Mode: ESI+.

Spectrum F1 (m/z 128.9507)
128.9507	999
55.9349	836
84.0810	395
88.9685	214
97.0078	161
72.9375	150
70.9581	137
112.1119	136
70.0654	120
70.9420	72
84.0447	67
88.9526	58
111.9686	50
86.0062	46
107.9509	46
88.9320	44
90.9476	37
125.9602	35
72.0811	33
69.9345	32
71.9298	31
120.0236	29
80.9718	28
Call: Likely inorganic or metal-containing ion. Observed at 65 s.

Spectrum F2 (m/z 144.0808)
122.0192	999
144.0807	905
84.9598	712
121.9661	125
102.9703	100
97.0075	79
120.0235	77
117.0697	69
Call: Likely inorganic or metal-containing ion. A better scan would help confirm this. Observed at 73 s.

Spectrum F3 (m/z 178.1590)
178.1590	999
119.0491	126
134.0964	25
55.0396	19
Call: Best ion formula, uncertain: C12H20N+. Observed at 73 s.

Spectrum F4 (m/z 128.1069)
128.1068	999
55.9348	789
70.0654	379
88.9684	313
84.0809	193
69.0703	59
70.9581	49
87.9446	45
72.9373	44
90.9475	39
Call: Best ion formula, uncertain: C7H14NO+. Observed at 74 s.

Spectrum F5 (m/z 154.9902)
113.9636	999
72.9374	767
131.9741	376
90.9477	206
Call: Likely inorganic or metal-containing ion. Observed at 79 s.

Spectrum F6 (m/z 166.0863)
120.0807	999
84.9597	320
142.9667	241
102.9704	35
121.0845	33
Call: Likely Phenylalanine, NC(Cc1ccccc1)C(=O)O (C9H11NO2, [M+H]+). A better scan would help confirm this. Observed at 82 s.
Peak formulas, by exact mass: 120.0807 C8H10N+ phenylalanine immonium
Candidates for C9H11NO2 [M+H]+, with the chance of each: Phenylalanine, NC(Cc1ccccc1)C(=O)O: 0.81; none of these: 0.19

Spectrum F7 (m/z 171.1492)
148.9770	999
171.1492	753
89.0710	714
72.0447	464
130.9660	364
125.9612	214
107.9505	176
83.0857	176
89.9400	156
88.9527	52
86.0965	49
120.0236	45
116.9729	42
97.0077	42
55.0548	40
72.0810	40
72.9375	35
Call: Best ion formula, uncertain: C9H19N2O+. Observed at 98 s.

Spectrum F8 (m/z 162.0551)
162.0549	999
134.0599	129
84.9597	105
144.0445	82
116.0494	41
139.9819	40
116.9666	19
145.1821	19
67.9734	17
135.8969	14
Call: Best ion formula, uncertain: C9H8NO2+. Observed at 106 s.
Peak formulas, by exact mass: 116.0494 C8H6N+; 134.0599 C8H8NO+; 144.0445 C9H6NO+; 162.0549 precursor
Candidates for C9H7NO2 [M+H]+, with the chance of each: quinoline-2,6-diol, Oc1ccc2nc(O)ccc2c1: 0.06; Quinoline-4,8-diol, Oc1ccnc2c(O)cccc12: 0.04; 2,8-Quinolinediol, O=c1ccc2cccc(O)c2[nH]1: 0.04; 2,4-Quinolinediol, Oc1cc(O)c2ccccc2n1: 0.04; none of these: 0.82

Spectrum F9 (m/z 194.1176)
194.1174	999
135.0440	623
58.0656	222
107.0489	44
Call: [M]+ of C11H16NO2; best candidate, uncertain: (4-carboxyphenyl)methyl-trimethylazanium, C[N+](C)(C)Cc1ccc(C(=O)O)cc1. Observed at 109 s.
Peak formulas, by exact mass: 58.0656 C3H8N+; 107.0489 C7H7O+; 135.0440 C8H7O2+; 194.1174 precursor
Candidates for C11H16NO2 [M]+, with the chance of each: (4-carboxyphenyl)methyl-trimethylazanium, C[N+](C)(C)Cc1ccc(C(=O)O)cc1: 0.58; (3-carboxyphenyl)methyl-trimethylazanium, C[N+](C)(C)Cc1cccc(C(=O)O)c1: 0.06; none of these: 0.36

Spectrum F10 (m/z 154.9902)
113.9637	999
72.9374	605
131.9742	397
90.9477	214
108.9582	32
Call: Likely inorganic or metal-containing ion. Observed at 113 s.

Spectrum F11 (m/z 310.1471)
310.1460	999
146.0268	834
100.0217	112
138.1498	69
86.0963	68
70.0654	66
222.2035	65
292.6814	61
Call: Best ion formula, uncertain: C16H24NO3S+. Observed at 115 s.
Peak formulas, by exact mass: 70.0654 C4H8N+; 86.0963 C5H12N+; 100.0217 C4H6NS+; 146.0268 C5H8NO2S+; 310.1460 precursor
Candidates for C16H23NO3S [M+H]+, with the chance of each: CCC(C)(C)c1ccc(OCC2NC(C(=O)O)CS2)cc1: 0.13; Cc1ccc(C(C)(C)C)c(OCC2NC(C(=O)O)CS2)c1: 0.06; none of these: 0.81

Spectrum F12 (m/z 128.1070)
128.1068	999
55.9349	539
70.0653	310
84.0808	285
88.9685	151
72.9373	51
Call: Ion formula C7H14NO+; adduct and structure open. Observed at 117 s.

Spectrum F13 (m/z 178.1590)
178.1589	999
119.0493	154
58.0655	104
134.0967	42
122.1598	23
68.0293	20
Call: C12H20N+; most likely C12H19N as [M+H]+. No structure assigned. Observed at 117 s.

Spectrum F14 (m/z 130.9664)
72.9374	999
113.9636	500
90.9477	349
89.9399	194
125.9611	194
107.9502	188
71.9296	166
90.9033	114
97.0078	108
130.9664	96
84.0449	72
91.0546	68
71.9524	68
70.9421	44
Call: Likely inorganic or metal-containing ion. Observed at 118 s.

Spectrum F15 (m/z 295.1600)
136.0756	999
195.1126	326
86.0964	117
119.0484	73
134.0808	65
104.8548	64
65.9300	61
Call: Fragments with one fitting formula: 136.0756 C8H10NO+, 134.0808 C5H12NO3+, 86.0964 C5H12N+. Commonly read as 136.0756 (tyrosine immonium), though other structures fit. No formula scored well. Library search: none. Observed at 124 s.

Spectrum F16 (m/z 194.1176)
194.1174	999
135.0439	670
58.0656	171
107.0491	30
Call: [M]+ of C11H16NO2; best candidate, uncertain: (4-carboxyphenyl)methyl-trimethylazanium, C[N+](C)(C)Cc1ccc(C(=O)O)cc1. Observed at 130 s.
Peak formulas, by exact mass: 58.0656 C3H8N+; 107.0491 C7H7O+; 135.0439 C8H7O2+; 194.1174 precursor
Candidates for C11H16NO2 [M]+, with the chance of each: (4-carboxyphenyl)methyl-trimethylazanium, C[N+](C)(C)Cc1ccc(C(=O)O)cc1: 0.58; (3-carboxyphenyl)methyl-trimethylazanium, C[N+](C)(C)Cc1cccc(C(=O)O)c1: 0.06; none of these: 0.36

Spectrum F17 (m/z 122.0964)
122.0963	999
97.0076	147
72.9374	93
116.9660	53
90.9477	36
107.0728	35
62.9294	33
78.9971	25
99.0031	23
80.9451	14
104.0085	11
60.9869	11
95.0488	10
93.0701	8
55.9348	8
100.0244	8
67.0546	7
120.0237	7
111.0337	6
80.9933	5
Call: Best ion formula, uncertain: C8H12N+. Observed at 133 s.

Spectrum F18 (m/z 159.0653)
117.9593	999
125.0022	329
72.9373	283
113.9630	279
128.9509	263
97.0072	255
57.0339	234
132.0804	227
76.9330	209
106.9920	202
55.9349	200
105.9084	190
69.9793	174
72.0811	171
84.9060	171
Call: Best ion formula, uncertain: C7H11O4+. A better scan would help confirm this. Observed at 133 s.

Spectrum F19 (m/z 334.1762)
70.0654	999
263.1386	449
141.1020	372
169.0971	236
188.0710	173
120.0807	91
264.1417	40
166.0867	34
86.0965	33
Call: Likely Ala-Pro-Phe, CC(N)C(=O)N1CCCC1C(=O)NC(Cc1ccccc1)C(=O)O or a close isomer (C17H23N3O4, [M+H]+). Likely class: Polypeptides. Observed at 134 s.
Peak formulas, by exact mass: 70.0654 C4H8N+; 120.0807 C8H10N+; 141.1020 C7H13N2O+; 169.0971 C8H13N2O2+; 188.0710 C11H10NO2+; 263.1386 C14H19N2O3+
Candidates for C17H23N3O4 [M+H]+, with the chance of each: Ala-Pro-Phe, CC(N)C(=O)N1CCCC1C(=O)NC(Cc1ccccc1)C(=O)O: 0.75; none of these: 0.25

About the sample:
Sample origin: Rattus
Mass spectrometer: Q Exactive
Study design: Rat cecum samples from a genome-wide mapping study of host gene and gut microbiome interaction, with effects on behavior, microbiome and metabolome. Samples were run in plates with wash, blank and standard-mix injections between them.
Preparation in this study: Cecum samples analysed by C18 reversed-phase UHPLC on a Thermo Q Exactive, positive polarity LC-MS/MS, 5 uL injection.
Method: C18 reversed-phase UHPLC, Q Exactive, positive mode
Material: cecum
Project: SEED - Rat Cecum
